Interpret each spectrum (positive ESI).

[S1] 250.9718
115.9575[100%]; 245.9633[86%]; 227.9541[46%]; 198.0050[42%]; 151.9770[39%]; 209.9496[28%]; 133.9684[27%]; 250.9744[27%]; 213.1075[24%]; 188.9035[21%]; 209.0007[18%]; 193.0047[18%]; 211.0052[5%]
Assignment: Reads as inorganic or metal-containing ion. Eluted at 4.7 min.

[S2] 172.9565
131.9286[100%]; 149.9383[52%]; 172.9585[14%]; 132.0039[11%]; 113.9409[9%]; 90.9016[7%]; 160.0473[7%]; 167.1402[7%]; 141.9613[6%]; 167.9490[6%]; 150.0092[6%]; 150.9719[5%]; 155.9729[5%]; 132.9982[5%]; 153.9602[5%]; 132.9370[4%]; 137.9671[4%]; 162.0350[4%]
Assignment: Reads as inorganic or metal-containing ion. Eluted at 5.7 min.

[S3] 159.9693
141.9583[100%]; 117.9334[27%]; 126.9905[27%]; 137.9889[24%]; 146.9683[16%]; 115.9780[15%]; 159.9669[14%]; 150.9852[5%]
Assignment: Ion formula probably C4H2NO4S+. A better scan would help confirm this. Eluted at 5.6 min.
Assigned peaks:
141.9583 C4NO3S+ loss of H2O
126.9905 C4HNO4+•

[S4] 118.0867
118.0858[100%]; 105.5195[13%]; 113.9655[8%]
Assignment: Ion formula probably C5H12NO2+. A better scan would help confirm this. Eluted at 4.7 min.

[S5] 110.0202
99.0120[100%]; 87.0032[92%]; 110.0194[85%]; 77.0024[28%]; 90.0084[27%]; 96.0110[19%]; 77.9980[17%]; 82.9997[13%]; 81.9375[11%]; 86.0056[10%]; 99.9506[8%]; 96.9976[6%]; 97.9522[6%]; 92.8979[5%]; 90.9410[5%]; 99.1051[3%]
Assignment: Reads as magnesium adduct ion (MgC2H7O2Na+). A better scan would help confirm this. Eluted at 5.4 min.

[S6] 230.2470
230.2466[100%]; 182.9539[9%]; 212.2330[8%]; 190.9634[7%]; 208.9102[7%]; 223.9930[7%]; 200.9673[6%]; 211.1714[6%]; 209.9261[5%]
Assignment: Ion formula probably C14H32NO+. A better scan would help confirm this. Eluted at 4.9 min.

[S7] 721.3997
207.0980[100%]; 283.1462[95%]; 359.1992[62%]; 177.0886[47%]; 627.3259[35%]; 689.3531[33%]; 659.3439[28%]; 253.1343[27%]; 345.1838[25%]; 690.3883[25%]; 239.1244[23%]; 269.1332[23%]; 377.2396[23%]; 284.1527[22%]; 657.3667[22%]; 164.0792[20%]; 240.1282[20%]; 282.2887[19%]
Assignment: Ion formula probably C43H53N4O6+. A better scan would help confirm this. Eluted at 4.9 min.
Assigned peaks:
659.3439 C42H47N2O5+ loss of CH6N2O
627.3259 C37H45N3O6+•
377.2396 C16H33N4O6+
359.1992 C25H27O2+
345.1838 C24H25O2+
284.1527 C17H20N2O2+•
283.1462 C22H19+
282.2887 C17H36N3+
269.1332 C21H17+
253.1343 C16H17N2O+
239.1244 C8H19N2O6+
207.0980 C7H15N2O5+
177.0886 C9H11N3O+•
Candidates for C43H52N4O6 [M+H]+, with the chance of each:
CCC1CC2CN3CCc4c([nH]c5c(-c6c(OC)ccc7c8c([nH]c67)C6(C(=O)OC)CC7CC(CC)C6N(CC8)C7)c(O)ccc45)C(C(=O)OC)(C2)C13 (15%)
COC(=O)C1=C2Nc3ccccc3C23CCN2C(O)C4(CC5CC67CCOC6CCN6CCC(C5N(c5ccccc5OC)C4)C67)C4OCCC4(C1)C23 (3%)
other (82%)

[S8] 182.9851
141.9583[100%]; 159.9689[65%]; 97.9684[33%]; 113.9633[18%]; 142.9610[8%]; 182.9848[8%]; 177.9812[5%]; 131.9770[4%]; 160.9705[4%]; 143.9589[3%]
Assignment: Reads as inorganic or metal-containing ion. Eluted at 5.0 min.

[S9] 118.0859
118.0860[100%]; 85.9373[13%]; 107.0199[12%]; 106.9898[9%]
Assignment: Ion formula probably C5H12NO2+. Eluted at 4.6 min.

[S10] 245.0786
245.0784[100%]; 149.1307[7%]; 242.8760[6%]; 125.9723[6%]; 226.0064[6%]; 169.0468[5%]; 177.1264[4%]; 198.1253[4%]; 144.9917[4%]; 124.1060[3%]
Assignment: Ion formula probably C12H14NaO4+. Eluted at 4.6 min.

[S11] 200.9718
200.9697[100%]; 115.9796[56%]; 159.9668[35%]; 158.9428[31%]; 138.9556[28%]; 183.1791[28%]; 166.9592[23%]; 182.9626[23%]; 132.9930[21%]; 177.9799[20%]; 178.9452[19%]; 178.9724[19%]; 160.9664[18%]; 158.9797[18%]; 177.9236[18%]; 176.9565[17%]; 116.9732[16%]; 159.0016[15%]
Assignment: Ion formula probably C9H3ClNaO2+. Some main peaks are unassigned, so the spectrum may be mixed. Eluted at 4.7 min.

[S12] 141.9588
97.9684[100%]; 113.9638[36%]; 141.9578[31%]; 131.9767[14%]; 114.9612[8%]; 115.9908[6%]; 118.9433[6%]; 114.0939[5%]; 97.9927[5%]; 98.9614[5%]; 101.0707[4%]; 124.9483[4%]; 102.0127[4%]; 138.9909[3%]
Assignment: Reads as inorganic or metal-containing ion. Eluted at 5.5 min.

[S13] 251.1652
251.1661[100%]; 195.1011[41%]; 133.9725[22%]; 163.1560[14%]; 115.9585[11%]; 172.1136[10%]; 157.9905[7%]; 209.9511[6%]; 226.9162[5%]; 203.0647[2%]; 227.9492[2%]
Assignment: Mass differences fit C4H8 to 195.1011. Small ions: 163.1560 C6H19N4O+. Eluted at 5.2 min.

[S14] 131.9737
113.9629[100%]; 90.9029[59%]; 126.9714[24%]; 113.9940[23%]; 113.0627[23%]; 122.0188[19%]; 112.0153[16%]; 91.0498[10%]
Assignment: Reads as inorganic or metal-containing ion. A better scan would help confirm this. Eluted at 5.3 min.

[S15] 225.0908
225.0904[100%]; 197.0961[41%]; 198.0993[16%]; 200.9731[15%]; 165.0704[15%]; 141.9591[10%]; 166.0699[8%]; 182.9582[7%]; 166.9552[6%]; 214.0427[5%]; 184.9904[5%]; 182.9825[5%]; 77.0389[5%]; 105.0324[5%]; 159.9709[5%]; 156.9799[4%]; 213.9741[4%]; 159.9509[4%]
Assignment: Ion formula probably C15H13O2+. Eluted at 5.2 min.

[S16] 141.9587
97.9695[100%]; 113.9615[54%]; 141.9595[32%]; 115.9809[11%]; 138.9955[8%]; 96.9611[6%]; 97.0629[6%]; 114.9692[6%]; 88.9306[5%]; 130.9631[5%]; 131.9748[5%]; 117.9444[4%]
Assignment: Reads as inorganic or metal-containing ion. Eluted at 4.9 min.

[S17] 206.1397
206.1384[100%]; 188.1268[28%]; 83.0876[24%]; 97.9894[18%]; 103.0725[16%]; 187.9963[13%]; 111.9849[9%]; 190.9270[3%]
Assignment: C9H20NO4+; most likely C9H19NO4 as [M+H]+. No structure assigned. Eluted at 5.6 min.

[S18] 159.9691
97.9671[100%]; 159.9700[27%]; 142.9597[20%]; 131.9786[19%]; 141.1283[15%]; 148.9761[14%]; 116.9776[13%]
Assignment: Reads as inorganic or metal-containing ion. A better scan would help confirm this. Eluted at 4.9 min.

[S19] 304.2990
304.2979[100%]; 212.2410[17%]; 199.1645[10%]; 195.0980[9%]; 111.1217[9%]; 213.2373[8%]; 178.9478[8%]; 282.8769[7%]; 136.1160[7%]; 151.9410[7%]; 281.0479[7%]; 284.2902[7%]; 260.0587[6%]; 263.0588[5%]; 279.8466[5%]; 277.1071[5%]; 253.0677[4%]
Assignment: The ion is C21H38N+. A better scan would help confirm this. Eluted at 5.5 min.

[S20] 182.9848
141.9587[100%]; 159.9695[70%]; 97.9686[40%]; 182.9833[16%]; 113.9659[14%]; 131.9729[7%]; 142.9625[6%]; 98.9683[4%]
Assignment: Reads as inorganic or metal-containing ion. Eluted at 5.6 min.

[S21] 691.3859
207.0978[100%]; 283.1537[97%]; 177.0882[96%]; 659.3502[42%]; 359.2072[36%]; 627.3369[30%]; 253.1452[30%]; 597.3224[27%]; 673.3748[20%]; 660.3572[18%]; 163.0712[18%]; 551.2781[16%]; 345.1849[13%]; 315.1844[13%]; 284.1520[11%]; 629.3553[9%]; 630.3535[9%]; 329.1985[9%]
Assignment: C42H51N4O5+; most likely C42H50N4O5 as [M+H]+. No structure assigned. A better scan would help confirm this. Eluted at 4.8 min.
Assigned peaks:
673.3748 C42H49N4O4+ loss of H2O
627.3369 C40H43N4O3+ loss of C2H8O2
597.3224 C39H41N4O2+ loss of C3H10O3
551.2781 C36H39O5+
359.2072 C19H27N4O3+
345.1849 C24H25O2+
315.1844 C22H23N2+
284.1520 C17H20N2O2+•
253.1452 C15H17N4+
207.0978 C7H15N2O5+
163.0712 C5H11N2O4+
Candidates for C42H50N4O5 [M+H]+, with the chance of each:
CCC12CC3CC4(CN5CCC67C(=C(C(=O)OC)CC8(CCOC48)C56)Nc4ccccc47)CN4c5ccccc5C5(CCN(CC(O)C1O)C25)C34 (21%)
other (79%)

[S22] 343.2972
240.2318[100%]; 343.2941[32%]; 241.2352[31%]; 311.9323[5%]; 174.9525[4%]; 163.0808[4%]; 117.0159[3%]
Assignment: Ion formula probably C19H39N2O3+. Class: Carboxylic acids and derivatives. Eluted at 4.7 min.
Assigned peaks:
343.2941 precursor
240.2318 C15H30NO+

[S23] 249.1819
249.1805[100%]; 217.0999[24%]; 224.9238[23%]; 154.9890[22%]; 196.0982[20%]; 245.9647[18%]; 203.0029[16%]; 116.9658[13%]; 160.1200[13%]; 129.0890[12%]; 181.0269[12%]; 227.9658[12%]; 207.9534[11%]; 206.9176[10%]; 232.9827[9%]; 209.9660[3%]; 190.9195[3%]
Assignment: Ion formula probably C14H26NaO2+. Another ion of the same compound would help confirm this. Some main peaks are unassigned, so the spectrum may be mixed. Eluted at 5.1 min.

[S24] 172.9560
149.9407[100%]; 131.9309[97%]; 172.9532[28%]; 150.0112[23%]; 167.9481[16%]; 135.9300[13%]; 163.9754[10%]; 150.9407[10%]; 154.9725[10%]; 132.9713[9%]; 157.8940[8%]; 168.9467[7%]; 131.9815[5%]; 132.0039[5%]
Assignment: Reads as inorganic or metal-containing ion. Eluted at 4.8 min.

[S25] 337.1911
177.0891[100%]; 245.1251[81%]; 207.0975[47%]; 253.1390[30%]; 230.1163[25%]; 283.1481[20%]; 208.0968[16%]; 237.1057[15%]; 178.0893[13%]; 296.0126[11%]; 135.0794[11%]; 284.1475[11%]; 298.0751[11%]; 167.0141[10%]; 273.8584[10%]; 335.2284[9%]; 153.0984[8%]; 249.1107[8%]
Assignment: Ion formula probably C21H25N2O2+. Some main peaks are unassigned, so the spectrum may be mixed. Eluted at 5.2 min.

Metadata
Sample origin: Homo sapiens
Mass spectrometer: maXis
Run details: clinical group: severe dental caries; dentition stage: Mixed; material: saliva; method: C18 reverse phase, ESI positive, maXis; extract: methanol-water (4:1)
Dataset: Children Saliva
